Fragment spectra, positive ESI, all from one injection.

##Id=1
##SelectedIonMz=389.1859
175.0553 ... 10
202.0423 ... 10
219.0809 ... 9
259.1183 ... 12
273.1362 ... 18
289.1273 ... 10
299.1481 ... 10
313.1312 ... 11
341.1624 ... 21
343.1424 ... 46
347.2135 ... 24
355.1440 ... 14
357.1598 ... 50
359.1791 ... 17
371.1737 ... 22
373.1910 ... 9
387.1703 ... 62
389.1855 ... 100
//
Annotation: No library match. Formula: undetermined. Neutral losses: H2O to 371.1737, CH4O to 357.1598, C2H6O to 343.1424. RT 1.3 min.

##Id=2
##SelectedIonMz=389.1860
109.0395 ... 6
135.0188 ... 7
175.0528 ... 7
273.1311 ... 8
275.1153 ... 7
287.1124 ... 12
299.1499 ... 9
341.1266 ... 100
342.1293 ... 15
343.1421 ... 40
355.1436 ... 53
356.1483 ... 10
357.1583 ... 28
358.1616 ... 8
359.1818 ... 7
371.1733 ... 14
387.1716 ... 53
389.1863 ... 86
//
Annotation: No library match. Formula: undetermined. Neutral losses: CH4O to 357.1583. Low-mass fragments fit 109.0395 C5H5N2O+. RT 1.3 min.

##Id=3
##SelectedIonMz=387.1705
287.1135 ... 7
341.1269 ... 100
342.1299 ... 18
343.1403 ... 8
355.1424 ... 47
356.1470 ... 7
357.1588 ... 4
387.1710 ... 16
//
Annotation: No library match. Candidate ion formulas, none certain: C16H27N4O5S+ (55% of fragment height). Neutral losses: CH4O to 355.1424, C2H6O to 341.1269. RT 1.3 min.

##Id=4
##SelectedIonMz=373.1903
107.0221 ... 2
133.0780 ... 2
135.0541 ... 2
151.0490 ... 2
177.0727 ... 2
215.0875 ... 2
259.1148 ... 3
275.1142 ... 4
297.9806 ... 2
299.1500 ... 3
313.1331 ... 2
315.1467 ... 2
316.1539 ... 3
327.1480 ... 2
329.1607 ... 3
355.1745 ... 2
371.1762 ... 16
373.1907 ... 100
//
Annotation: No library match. Formula: undetermined. Neutral losses: C2H6O to 327.1480. RT 1.3 min.

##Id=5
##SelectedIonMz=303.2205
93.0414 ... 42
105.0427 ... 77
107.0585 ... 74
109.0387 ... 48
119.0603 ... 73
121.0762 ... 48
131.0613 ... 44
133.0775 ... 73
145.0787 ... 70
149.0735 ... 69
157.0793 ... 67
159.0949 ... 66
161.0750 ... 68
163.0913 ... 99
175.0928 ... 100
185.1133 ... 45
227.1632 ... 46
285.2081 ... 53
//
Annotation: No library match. Formula: undetermined. RT 1.4 min.

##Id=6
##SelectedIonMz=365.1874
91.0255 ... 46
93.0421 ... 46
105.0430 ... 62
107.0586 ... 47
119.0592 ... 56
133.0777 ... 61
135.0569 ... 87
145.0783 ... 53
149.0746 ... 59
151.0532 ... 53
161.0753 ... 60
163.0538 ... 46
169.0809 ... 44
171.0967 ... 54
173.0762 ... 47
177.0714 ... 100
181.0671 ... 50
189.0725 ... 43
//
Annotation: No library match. Formula: undetermined. RT 1.4 min.

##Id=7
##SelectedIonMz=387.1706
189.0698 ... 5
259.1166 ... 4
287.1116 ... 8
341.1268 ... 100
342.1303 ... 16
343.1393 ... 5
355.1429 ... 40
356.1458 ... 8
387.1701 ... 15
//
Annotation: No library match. Candidate ion formulas, none certain: C16H27N4O5S+ (60% of fragment height). Neutral losses: CH4O to 355.1429, C2H6O to 341.1268. RT 1.4 min.

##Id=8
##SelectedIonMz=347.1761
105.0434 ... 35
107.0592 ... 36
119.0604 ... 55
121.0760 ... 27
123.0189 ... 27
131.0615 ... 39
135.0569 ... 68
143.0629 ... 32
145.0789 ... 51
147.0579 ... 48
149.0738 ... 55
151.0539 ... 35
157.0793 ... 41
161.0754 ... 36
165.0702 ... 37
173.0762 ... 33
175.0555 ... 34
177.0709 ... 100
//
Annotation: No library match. Formula: undetermined. Low-mass fragments fit 165.0702 C13H9+, 123.0189 C5H3N2O2+, 119.0604 C7H7N2+. RT 1.4 min.

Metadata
Organism or sample type: Sarcophyton glaucum
Acquired on: maXis
Genotype: clade D
Material: soft coral tissue, dried
Extract: dichloromethane-methanol (1:1)
Latitude and longitude as deposited: 7.21 N, 134.38 E
Method: C18 reverse phase, ESI positive, maXis
Data set: Sarcophyton coral samples from Palau
Tags: coral
